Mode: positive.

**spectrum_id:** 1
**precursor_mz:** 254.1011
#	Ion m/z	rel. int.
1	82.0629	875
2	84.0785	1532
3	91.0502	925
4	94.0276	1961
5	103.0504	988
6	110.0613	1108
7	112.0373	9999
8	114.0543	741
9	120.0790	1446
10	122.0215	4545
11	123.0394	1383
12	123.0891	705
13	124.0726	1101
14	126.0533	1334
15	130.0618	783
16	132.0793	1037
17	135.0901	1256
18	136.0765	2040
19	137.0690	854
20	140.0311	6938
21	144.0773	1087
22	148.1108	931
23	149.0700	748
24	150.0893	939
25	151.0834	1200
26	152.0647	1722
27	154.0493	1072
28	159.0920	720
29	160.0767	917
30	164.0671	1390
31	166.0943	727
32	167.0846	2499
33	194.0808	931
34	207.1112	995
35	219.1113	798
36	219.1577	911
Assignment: Ion formula probably C12H16NO5+. Confidence 0.55. Observed at 1.0 min.
Fragment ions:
82.0629 = C5H8N+
84.0785 = C5H10N+
94.0276 = C5H4NO+
112.0373 = C5H6NO2+
114.0543 = C5H8NO2+
122.0215 = C6H4NO2+
126.0533 = C6H8NO2+
132.0793 = C9H10N+
140.0311 = C6H6NO3+
148.1108 = C10H14N+
150.0893 = C9H12NO+
154.0493 = C7H8NO3+
194.0808 = C10H12NO3+

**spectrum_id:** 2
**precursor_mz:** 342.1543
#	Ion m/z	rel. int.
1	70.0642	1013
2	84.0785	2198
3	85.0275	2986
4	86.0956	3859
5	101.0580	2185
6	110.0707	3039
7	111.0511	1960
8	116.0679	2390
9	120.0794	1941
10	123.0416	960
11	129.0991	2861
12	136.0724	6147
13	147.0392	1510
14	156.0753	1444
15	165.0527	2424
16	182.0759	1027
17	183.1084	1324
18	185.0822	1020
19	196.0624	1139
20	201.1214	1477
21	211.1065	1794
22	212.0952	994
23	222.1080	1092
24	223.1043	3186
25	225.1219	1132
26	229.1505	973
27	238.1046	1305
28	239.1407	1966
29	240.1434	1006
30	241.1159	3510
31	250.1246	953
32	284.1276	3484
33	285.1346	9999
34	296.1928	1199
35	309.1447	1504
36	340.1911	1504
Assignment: Small ions: 116.0679 C5H10NO2+, 86.0956 C5H12N+, 84.0785 C5H10N+, 70.0642 C4H8N+. No formula scored well. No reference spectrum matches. Observed at 1.0 min.

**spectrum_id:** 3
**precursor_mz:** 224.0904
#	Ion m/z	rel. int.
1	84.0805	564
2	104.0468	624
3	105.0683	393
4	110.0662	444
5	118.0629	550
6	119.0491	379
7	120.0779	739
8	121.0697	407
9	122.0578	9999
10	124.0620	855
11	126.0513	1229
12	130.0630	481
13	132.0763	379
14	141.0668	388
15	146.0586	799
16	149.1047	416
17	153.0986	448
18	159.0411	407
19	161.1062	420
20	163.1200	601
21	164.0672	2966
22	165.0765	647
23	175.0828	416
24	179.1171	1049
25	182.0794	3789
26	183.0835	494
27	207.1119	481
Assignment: C11H14NO4+; most likely C11H13NO4 as [M+H]+. No structure assigned. Confidence 0.72. Observed at 2.4 min.
Fragment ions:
84.0805 = C5H10N+
104.0468 = C7H6N+
118.0629 = C8H8N+
122.0578 = C7H8NO+
130.0630 = C9H8N+
146.0586 = C9H8NO+
159.0411 = C10H7O2+
164.0672 = C9H10NO2+
182.0794 = C9H12NO3+

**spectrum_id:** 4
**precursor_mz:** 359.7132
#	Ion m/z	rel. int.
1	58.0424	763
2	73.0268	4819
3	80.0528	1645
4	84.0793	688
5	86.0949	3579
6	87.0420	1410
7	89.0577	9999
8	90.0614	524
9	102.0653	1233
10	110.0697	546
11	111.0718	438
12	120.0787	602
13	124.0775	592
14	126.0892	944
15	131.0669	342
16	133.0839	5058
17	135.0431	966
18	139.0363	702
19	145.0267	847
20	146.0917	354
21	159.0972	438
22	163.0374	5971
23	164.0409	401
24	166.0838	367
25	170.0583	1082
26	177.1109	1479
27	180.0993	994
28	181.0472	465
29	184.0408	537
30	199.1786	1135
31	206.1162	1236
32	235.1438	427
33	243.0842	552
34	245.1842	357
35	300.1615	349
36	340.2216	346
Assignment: Small ions: 89.0577 C4H9O2+, 87.0420 C4H7O2+, 86.0949 C5H12N+, 84.0793 C5H10N+, 73.0268 C3H5O2+. No formula scored well. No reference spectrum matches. Observed at 3.3 min.

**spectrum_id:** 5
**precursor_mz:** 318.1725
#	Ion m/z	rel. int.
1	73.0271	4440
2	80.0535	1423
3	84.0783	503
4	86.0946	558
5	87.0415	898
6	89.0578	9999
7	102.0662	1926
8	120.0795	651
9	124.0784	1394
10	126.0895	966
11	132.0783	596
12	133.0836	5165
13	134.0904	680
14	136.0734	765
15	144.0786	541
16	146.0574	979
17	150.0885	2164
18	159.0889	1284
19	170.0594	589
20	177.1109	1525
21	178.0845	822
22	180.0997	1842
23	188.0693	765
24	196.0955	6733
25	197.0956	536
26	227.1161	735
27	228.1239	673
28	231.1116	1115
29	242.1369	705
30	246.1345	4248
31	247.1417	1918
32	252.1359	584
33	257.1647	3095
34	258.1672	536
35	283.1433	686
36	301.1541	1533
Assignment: Small ions: 89.0578 C4H9O2+, 87.0415 C4H7O2+, 86.0946 C5H12N+, 84.0783 C5H10N+, 73.0271 C3H5O2+. No formula scored well. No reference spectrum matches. Observed at 3.1 min.

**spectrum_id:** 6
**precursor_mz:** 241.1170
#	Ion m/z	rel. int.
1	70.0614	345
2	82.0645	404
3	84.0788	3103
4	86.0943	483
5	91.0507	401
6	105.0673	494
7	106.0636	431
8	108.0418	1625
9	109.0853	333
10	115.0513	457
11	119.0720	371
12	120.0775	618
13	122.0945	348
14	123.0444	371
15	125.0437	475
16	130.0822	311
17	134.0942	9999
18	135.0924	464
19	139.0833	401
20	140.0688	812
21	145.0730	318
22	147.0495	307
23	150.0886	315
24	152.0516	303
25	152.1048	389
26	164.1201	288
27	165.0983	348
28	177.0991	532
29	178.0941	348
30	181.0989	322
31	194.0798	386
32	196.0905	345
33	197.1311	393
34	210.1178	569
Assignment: Small ions: 84.0788 C5H10N+. Ranked ion formulas (unconfirmed): C11H17N2O4+ (74% of fragment height). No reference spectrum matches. Observed at 1.4 min.

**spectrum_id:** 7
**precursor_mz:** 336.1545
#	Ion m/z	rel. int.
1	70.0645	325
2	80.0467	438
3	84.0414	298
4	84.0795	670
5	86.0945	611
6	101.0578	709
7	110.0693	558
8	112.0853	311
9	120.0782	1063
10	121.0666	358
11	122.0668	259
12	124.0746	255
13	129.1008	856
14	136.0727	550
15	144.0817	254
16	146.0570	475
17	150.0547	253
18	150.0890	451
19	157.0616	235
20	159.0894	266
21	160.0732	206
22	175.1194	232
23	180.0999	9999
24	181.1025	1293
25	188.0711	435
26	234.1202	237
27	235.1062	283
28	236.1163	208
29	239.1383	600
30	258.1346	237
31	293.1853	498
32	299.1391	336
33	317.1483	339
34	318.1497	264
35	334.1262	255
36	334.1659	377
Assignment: Small ions: 86.0945 C5H12N+, 84.0795 C5H10N+. Ranked ion formulas (unconfirmed): C16H22N3O5+ (75% of fragment height). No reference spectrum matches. Observed at 2.3 min.

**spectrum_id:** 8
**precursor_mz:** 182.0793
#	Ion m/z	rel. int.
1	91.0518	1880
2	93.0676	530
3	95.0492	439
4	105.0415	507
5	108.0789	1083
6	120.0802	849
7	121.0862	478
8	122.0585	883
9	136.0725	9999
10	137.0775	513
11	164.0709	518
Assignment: C9H12NO3+; most likely C9H11NO3 as [M+H]+. No structure assigned. Observed at 3.1 min.

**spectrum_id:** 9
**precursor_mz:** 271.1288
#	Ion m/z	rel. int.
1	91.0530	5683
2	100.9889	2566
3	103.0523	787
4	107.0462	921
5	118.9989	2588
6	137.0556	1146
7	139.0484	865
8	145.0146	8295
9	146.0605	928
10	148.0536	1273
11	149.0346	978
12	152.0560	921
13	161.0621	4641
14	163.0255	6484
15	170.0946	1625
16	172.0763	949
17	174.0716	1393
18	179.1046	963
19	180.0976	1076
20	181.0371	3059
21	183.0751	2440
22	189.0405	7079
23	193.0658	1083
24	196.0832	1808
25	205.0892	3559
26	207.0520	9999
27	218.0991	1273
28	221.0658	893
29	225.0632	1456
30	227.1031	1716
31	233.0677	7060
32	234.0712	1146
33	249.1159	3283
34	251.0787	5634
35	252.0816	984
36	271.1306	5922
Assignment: Reads as calcium adduct ion (CaC9H24N2O3Na+). Confidence 0.55. Observed at 3.0 min.

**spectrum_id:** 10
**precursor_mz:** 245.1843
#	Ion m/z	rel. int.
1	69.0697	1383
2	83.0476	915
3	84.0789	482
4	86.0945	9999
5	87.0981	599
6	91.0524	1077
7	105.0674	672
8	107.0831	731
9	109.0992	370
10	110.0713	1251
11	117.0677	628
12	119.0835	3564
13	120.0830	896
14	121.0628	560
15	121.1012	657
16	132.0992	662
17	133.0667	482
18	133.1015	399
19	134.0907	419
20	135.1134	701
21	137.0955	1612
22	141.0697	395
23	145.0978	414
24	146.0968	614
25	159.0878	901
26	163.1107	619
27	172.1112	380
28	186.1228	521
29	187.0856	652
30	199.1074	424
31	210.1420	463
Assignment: Ion formula probably C12H25N2O3+. Likely class: Carboxylic acids and derivatives. Confidence 0.66. Observed at 3.1 min.
Fragment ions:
69.0697 = C5H9+
83.0476 = C5H7O+
84.0789 = C5H10N+
86.0945 = C5H12N+
91.0524 = C7H7+
105.0674 = C8H9+
107.0831 = C8H11+
117.0677 = C9H9+
119.0835 = C9H11+
121.0628 = C8H9O+
121.1012 = C9H13+
132.0992 = C6H14NO2+
137.0955 = C9H13O+
163.1107 = C11H15O+

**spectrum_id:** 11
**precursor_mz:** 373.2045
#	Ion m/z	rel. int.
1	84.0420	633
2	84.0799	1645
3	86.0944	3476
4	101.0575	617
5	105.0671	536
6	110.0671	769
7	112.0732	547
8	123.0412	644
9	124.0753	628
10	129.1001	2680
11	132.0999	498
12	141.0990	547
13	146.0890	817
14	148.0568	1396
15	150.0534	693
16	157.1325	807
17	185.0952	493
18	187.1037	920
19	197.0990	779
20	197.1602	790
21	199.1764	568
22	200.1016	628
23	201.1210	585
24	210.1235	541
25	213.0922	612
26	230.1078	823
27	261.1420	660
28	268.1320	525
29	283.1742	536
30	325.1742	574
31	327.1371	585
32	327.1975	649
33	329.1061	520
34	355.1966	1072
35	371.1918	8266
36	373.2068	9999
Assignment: Ion formula probably C16H29N4O6+. This scan alone may not settle the call. Confidence 0.65. Observed at 1.6 min.
Fragment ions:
84.0799 = C5H10N+
86.0944 = C5H12N+
101.0575 = C5H9O2+
124.0753 = C7H10NO+
129.1001 = C6H13N2O+
132.0999 = C6H14NO2+
150.0534 = C8H8NO2+
157.1325 = C8H17N2O+
185.0952 = C13H13O+
197.0990 = C7H17O6+
199.1764 = C11H23N2O+
200.1016 = C8H14N3O3+
201.1210 = C9H17N2O3+
261.1420 = C11H21N2O5+
283.1742 = C13H23N4O3+
327.1975 = C15H27N4O4+
355.1966 = C16H27N4O5+
373.2068 = C16H29N4O6+ precursor

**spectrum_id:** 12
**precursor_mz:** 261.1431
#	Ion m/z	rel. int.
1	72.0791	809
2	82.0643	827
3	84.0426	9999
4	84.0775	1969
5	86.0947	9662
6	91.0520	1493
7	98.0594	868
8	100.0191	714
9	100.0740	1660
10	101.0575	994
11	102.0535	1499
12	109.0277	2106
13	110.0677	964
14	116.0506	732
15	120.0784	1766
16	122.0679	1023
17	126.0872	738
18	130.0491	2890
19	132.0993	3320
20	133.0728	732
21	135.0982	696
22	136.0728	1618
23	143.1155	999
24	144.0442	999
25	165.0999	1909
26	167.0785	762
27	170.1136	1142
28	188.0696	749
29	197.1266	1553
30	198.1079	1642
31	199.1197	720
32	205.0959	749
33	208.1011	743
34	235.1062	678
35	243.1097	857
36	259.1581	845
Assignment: [M+H]+ of C11H20N2O5; a weak lead is gamma-Glutamylleucine, CC(C)CC(NC(=O)CCC(N)C(=O)O)C(=O)O or something close to it. Likely class: Carboxylic acids and derivatives. Confidence 0.60. Observed at 0.9 min.
Fragment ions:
72.0791 = C4H10N+
82.0643 = C5H8N+
84.0426 = C4H6NO+
86.0947 = C5H12N+
91.0520 = C7H7+
98.0594 = C5H8NO+
100.0740 = C5H10NO+
101.0575 = C5H9O2+
102.0535 = C4H8NO2+
109.0277 = C6H5O2+
130.0491 = C5H8NO3+
132.0993 = C6H14NO2+
136.0728 = C8H10NO+
143.1155 = C7H15N2O+
144.0442 = C9H6NO+
165.0999 = C9H13N2O+
167.0785 = C8H11N2O2+
197.1266 = C10H17N2O2+
Candidates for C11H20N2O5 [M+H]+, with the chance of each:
gamma-Glutamylleucine, CC(C)CC(NC(=O)CCC(N)C(=O)O)C(=O)O, p=41%
gamma-Glu-Ile, CCC(C)C(NC(=O)CCC(N)C(=O)O)C(=O)O, p=18%
2-[[(4S)-4-amino-4-carboxybutanoyl]amino]hexanoic acid, CCCCC(NC(=O)CCC(N)C(=O)O)C(=O)O, p=5%
Glu-Leu, CC(C)CC(NC(=O)C(N)CCC(=O)O)C(=O)O, p=3%
not listed, p=33%

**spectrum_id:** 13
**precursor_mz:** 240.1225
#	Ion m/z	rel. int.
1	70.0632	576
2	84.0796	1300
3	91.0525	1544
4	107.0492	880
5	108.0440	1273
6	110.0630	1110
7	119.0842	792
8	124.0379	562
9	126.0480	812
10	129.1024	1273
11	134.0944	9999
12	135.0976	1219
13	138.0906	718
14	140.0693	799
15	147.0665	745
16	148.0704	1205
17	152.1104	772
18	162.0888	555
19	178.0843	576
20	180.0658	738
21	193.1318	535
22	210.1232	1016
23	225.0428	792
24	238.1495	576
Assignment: Ranked ion formulas (unconfirmed): C12H18NO4+ (65% of fragment height). If C12H18NO4+: main product ions: 178.0843 C10H12NO2+, 162.0888 C10H12NO+, 140.0693 C7H10NO2+, 138.0906 C8H12NO+, 134.0944 C9H12N+, 124.0379 C6H6NO2+, 119.0842 C9H11+, 108.0440 C6H6NO+, 107.0492 C7H7O+, 91.0525 C7H7+, 84.0796 C5H10N+, 70.0632 C4H8N+. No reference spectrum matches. Observed at 1.3 min.

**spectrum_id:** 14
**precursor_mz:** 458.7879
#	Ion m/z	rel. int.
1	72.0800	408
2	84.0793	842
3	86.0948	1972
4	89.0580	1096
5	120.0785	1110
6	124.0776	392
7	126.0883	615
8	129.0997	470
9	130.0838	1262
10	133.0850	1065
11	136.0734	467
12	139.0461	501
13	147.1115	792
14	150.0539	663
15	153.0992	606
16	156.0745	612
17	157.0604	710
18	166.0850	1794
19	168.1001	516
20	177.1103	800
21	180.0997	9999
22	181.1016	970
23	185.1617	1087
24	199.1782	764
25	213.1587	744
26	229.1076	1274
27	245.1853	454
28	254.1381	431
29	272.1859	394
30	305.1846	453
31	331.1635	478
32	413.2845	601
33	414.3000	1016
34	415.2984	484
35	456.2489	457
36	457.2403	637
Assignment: Small ions: 89.0580 C4H9O2+, 86.0948 C5H12N+, 84.0793 C5H10N+. No formula scored well. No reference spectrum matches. Observed at 3.4 min.

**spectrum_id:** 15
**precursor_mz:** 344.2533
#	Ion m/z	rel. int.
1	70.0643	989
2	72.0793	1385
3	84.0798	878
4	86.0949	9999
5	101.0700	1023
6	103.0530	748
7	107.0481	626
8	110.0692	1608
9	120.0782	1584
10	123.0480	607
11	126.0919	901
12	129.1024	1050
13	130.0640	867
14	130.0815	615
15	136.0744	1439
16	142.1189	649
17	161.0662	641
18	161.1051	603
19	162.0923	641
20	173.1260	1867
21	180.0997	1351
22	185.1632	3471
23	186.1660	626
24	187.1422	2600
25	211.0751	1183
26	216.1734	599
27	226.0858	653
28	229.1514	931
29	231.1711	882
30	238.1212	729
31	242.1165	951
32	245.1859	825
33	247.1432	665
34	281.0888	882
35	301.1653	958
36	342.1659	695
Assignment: Ion formula probably C17H34N3O4+. Confidence 0.54. Observed at 3.0 min.
Fragment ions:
70.0643 = C4H8N+
72.0793 = C4H10N+
84.0798 = C5H10N+
86.0949 = C5H12N+
101.0700 = C4H9N2O+
103.0530 = C8H7+
107.0481 = C7H7O+
110.0692 = C5H8N3+
129.1024 = C6H13N2O+
130.0640 = C9H8N+
136.0744 = C8H10NO+
161.1051 = C10H13N2+
173.1260 = C8H17N2O2+
180.0997 = C10H14NO2+
185.1632 = C10H21N2O+
187.1422 = C9H19N2O2+
216.1734 = C15H22N+
229.1514 = C11H21N2O3+
231.1711 = C16H23O+
Candidates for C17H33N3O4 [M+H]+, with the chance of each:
Leu-Val-Ile, CCC(C)C(NC(=O)C(NC(=O)C(N)CC(C)C)C(C)C)C(=O)O, p=6%
Ile-Val-Ile, CCC(C)C(N)C(=O)NC(C(=O)NC(C(=O)O)C(C)CC)C(C)C, p=5%
Leu-Ile-Val, CCC(C)C(NC(=O)C(N)CC(C)C)C(=O)NC(C(=O)O)C(C)C, p=4%
Ile-Ile-Val, CCC(C)C(N)C(=O)NC(C(=O)NC(C(=O)O)C(C)C)C(C)CC, p=4%
CCCC(NC(=O)C(NC(=O)C(N)CC(C)C)C(C)CC)C(=O)O (in silico), p=3%
not listed, p=78%

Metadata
Species: Homo sapiens
Instrument: maXis
Preparation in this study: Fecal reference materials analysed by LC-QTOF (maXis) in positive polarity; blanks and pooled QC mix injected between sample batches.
Study design: NIST research grade test materials of homogenized human fecal material from vegan and omnivore donors, in lyophilized and aqueous forms, were analysed by LC-MS in positive mode. Each sample was run in triplicate injections alongside blanks and pooled QC mixes.
Material: homogenized human fecal material
Method: positive polarity, maXis Q-TOF
Dataset: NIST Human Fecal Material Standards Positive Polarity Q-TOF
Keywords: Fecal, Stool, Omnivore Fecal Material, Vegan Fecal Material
